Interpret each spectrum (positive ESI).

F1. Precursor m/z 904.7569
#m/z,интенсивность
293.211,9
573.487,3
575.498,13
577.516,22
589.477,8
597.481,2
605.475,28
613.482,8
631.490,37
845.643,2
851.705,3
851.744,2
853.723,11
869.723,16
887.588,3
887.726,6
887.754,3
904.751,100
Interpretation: Mass differences fit H2O + NH3 to 869.723. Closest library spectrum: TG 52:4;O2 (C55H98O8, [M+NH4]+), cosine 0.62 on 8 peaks; too weak to name it. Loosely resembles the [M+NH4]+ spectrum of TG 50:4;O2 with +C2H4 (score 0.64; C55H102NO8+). It comes off at 9.0 min.

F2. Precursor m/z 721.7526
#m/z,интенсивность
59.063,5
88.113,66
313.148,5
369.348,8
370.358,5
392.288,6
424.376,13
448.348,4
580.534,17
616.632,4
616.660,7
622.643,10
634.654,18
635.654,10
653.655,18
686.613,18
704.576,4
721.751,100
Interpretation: Low-mass fragments fit 88.113 C5H14N+. Tentative formulas, best first: C47H97N2O2+, score 0.11. It comes off at 9.1 min.

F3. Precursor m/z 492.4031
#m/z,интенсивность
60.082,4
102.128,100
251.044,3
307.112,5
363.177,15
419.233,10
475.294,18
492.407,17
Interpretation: Ion formula probably C30H54NO4+. This scan alone may not settle the call. Estimated probability 0.80. It comes off at 9.1 min.

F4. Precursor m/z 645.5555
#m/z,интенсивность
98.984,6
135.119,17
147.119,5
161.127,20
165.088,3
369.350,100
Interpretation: Likely the lipid CE 18:4 (C45H72O2, [M+H]+). Estimated probability 0.81. It comes off at 9.1 min.

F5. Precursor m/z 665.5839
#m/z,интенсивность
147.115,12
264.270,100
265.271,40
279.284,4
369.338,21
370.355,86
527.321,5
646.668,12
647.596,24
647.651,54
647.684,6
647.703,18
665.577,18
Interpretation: Ion formula probably C45H77O3+. This scan alone may not settle the call. It comes off at 9.2 min.

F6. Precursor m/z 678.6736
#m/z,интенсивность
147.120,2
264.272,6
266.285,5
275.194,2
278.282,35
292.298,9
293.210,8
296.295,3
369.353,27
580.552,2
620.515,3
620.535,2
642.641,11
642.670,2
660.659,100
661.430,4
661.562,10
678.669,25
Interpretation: Ion formula probably C44H88NO3+. This scan alone may not settle the call. It comes off at 9.2 min.

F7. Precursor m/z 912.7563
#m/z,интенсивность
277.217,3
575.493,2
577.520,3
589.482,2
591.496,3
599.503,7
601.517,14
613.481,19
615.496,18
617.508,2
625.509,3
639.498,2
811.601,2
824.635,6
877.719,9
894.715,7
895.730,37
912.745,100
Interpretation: Mass differences fit NH3 to 895.730, H2O + NH3 to 877.719. The ion is C57H102NO7+. It comes off at 9.3 min.

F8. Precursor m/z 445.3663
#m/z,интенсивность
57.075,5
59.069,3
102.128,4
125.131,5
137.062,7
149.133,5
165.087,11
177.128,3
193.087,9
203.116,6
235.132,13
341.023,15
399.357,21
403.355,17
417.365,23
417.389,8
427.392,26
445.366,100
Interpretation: Ion formula probably C29H49O3+. This scan alone may not settle the call. It comes off at 9.3 min.

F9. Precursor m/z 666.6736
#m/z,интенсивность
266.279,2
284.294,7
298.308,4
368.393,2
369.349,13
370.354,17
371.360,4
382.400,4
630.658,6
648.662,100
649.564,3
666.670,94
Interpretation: Tentative formulas, best first: C43H88NO3+, score 0.95. Top candidate: [M+H]+ of C43H87NO3. It comes off at 9.3 min.

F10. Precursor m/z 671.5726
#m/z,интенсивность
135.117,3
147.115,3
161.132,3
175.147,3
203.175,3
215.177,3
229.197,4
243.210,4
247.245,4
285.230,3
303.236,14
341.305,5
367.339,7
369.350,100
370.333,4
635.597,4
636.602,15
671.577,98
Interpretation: Tentatively the lipid CE 20:5 (C47H74O2, [M+H]+). This scan alone may not settle the call. Estimated probability 0.68. It comes off at 9.3 min.

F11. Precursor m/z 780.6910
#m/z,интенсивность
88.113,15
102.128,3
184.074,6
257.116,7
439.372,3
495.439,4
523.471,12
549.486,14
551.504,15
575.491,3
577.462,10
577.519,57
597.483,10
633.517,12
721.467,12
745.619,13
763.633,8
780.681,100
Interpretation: Low-mass fragments fit 102.128 C6H16N+, 88.113 C5H14N+. It comes off at 9.3 min.

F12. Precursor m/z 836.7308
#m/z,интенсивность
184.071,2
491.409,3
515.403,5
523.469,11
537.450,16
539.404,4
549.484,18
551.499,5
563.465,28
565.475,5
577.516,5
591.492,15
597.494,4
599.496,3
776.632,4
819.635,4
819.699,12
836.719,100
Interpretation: C51H98NO7+; most likely C51H94O7 as [M+NH4]+. No structure assigned. It comes off at 9.3 min.

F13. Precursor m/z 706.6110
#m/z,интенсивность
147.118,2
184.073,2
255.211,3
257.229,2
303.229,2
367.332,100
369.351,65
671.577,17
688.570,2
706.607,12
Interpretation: Mass differences fit H2O + NH3 to 671.577. Ion formula probably C47H80NO3+. It comes off at 9.3 min.

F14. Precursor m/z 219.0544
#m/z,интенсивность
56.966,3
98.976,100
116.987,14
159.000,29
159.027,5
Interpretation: Reads as metal adduct ion. Estimated probability 0.60. It comes off at 9.3 min.

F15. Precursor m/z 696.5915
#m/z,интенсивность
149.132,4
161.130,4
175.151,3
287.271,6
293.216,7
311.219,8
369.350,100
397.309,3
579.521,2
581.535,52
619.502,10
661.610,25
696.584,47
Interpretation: Ion formula probably C45H78NO4+. Estimated probability 0.62. It comes off at 9.4 min.

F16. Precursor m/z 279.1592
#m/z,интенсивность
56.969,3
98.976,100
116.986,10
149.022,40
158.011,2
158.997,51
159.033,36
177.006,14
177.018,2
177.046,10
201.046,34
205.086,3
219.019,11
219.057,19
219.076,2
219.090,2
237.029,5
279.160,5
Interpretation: Reads as calcium adduct ion (CaC10H27N2O4+). Estimated probability 0.73. It comes off at 9.4 min.

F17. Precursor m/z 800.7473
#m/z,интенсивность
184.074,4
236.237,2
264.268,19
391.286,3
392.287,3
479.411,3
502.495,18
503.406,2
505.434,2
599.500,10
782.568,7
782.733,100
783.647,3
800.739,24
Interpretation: C52H98NO4+; most likely C52H97NO4 as [M+H]+. No structure assigned. Estimated probability 0.89. It comes off at 9.5 min.
Ranked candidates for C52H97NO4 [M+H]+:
CCCCCC=CCC=CCCCCCCCC(=O)OCC(NC(=O)CCCCCCCCCCCCCCC)C(O)C=CCCCCCCCCCCCCC (in silico) (0.18)
other (0.82)

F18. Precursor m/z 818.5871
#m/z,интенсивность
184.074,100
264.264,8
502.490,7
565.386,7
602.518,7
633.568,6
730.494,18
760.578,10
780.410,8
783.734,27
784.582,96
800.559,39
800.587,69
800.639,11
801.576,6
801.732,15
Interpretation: C44H85NO10P+; most likely C44H84NO10P as [M+H]+. No structure assigned. Class: Glycerophospholipids. Estimated probability 0.70. It comes off at 9.5 min.

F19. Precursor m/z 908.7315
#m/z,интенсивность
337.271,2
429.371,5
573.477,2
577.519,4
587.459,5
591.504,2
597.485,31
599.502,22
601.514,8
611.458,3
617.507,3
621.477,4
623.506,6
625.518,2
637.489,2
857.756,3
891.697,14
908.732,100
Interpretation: C57H98NO7+; most likely C57H94O7 as [M+NH4]+. No structure assigned. Class: Glycerolipids. Estimated probability 0.93. It comes off at 9.5 min.

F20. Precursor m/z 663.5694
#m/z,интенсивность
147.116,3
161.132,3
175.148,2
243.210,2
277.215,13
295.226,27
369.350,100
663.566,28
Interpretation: C45H75O3+; most likely C45H74O3 as [M+H]+. No structure assigned. Class: Steroids and steroid derivatives. Estimated probability 1.00. It comes off at 9.5 min.
Ranked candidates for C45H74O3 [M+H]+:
CCCCCc1oc(CCCCCCC(=O)OC2CCC3(C)C(=CCC4C3CCC3(C)C(C(C)CCCC(C)C)CCC43)C2)c(C)c1C (0.14)
other (0.86)

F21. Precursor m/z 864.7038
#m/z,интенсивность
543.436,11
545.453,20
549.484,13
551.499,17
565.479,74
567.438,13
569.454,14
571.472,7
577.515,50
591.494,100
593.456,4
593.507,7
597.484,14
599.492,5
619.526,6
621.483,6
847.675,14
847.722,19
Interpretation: The ion is C55H94NO6+. This scan alone may not settle the call. It comes off at 9.5 min.

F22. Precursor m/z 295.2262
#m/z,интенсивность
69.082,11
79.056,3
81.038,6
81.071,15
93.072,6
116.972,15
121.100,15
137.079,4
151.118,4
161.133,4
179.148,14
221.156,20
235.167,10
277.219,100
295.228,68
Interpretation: The ion is C18H31O3+. This scan alone may not settle the call. It comes off at 9.5 min.

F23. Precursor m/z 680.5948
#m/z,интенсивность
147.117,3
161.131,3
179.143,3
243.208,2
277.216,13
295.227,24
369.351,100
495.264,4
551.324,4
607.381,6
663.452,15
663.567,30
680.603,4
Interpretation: [M+NH4]+ of C45H74O3; a weak lead is CCCc1oc(CCCCCCCCC(=O)OC2CCC3(C)C(=CCC4C3CCC3(C)C(C(C)CCCC(C)C)CCC43)C2)c(C)c1C or something close to it. Class: Steroids and steroid derivatives. Estimated probability 0.53. It comes off at 9.5 min.
Ranked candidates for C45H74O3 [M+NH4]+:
CCCCCc1oc(CCCCCCC(=O)OC2CCC3(C)C(=CCC4C3CCC3(C)C(C(C)CCCC(C)C)CCC43)C2)c(C)c1C (0.14)
CCCc1oc(CCCCCCCCC(=O)OC2CCC3(C)C(=CCC4C3CCC3(C)C(C(C)CCCC(C)C)CCC43)C2)c(C)c1C (0.10)
other (0.76)

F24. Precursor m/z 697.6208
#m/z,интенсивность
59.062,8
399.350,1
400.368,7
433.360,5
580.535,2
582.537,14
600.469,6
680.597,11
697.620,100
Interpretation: Mass differences fit NH3 to 680.597. Ion formula probably C45H81N2O3+. Another ion of the same compound would help confirm this. Estimated probability 0.86. It comes off at 9.6 min.

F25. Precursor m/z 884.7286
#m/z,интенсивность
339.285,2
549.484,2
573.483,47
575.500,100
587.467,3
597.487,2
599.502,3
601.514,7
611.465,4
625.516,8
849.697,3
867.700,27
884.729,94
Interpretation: Ion formula probably C55H98NO7+. It comes off at 9.6 min.

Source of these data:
Organism: Homo sapiens
Run details: material: plasma; clinical group: metabolic syndrome; time: visit 3
Data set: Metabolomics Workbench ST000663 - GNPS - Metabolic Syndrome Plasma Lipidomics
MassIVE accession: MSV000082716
